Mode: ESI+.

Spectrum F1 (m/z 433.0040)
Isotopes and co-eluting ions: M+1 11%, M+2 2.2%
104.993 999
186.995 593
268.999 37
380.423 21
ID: Reads as salt cluster ion (C10H15O10Na6+). Estimated probability 0.87. Retention time: 0.7 min.

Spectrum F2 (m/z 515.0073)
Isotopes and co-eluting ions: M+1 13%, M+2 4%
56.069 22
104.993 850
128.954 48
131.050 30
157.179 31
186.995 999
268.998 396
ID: Formula candidates: C18H15N2O12S2+ (83% of fragment height). Retention time: 0.7 min.

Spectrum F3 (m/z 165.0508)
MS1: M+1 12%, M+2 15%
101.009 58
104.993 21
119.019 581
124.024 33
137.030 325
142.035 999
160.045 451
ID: Reads as magnesium adduct ion (MgC6H9N2O2+). Estimated probability 0.76. Retention time: 0.6 min.

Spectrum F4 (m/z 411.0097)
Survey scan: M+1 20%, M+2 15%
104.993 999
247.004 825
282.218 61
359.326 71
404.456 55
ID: Formula candidates: C10H13N4O10P2+ (72% of fragment height). Retention time: 0.7 min.

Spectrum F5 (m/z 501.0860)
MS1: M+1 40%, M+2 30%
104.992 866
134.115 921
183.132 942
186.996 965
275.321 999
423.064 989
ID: Tentative composition C23H21F3KN2O3S+. Another ion of the same compound would help confirm this. Retention time: 0.7 min.

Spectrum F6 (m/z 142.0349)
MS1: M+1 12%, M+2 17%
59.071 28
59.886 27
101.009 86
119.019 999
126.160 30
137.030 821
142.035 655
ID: Reads as magnesium adduct ion (MgC4H8NO3+). Estimated probability 0.95. Retention time: 0.7 min.

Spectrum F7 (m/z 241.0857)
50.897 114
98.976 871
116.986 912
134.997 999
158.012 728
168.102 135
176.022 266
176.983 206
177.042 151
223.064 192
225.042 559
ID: Reads as calcium adduct ion (CaC9H17N2O3+). Estimated probability 0.76. The spectrum may be mixed. Retention time: 0.7 min.

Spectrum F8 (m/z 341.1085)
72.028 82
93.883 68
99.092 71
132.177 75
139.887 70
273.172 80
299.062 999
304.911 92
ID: Tentative composition C12H21O11+. A better scan would help confirm this. Estimated probability 0.70. Retention time: 0.7 min.
Peak assignments: m/z 299.062 C9H15O11+ (C3H6 lost)

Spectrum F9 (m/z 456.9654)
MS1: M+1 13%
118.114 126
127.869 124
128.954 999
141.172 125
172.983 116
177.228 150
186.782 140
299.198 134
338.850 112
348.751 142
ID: Likely inorganic or metal-containing ion. Estimated probability 0.65. Retention time: 0.7 min.

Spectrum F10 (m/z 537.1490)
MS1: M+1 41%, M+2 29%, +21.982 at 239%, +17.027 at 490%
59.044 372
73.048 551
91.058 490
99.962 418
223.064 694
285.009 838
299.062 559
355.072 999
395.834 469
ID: Likely siloxane background ion. Estimated probability 0.95. Retention time: 0.7 min.

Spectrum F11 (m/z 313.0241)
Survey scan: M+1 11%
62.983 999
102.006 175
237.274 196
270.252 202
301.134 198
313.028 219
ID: Likely inorganic or metal-containing ion. A better scan would help confirm this. Estimated probability 0.78. Retention time: 0.7 min.

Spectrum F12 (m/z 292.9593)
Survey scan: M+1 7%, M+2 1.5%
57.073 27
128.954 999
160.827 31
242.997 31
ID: Likely inorganic or metal-containing ion. Estimated probability 0.65. Retention time: 0.7 min.

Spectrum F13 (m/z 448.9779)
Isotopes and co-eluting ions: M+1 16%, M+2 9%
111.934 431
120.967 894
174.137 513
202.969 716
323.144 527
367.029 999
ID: Likely inorganic or metal-containing ion. A better scan would help confirm this. Estimated probability 0.78. Retention time: 0.7 min.

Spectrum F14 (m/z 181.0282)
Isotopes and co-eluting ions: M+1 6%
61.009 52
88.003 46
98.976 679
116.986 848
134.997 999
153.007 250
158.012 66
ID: Reads as calcium adduct ion (CaC6H9N2O2+). Estimated probability 0.89. Retention time: 0.7 min.

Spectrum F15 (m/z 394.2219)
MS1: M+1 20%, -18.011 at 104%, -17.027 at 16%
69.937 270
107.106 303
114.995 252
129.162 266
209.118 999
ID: Tentative composition C21H32NO6+. A better scan would help confirm this. Retention time: 0.7 min.

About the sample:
Organism or sample type: Homo sapiens
Mass spectrometer: Thermo Scientific Q Exactive Orbitrap
This injection: treatment: intracerebroventricular transplantation of allogeneic neural stem cells; time: 6 months after transplantation; material: cerebrospinal fluid; clinical group: secondary progressive multiple sclerosis; method: lipidomics positive mode; time group: FU6
Data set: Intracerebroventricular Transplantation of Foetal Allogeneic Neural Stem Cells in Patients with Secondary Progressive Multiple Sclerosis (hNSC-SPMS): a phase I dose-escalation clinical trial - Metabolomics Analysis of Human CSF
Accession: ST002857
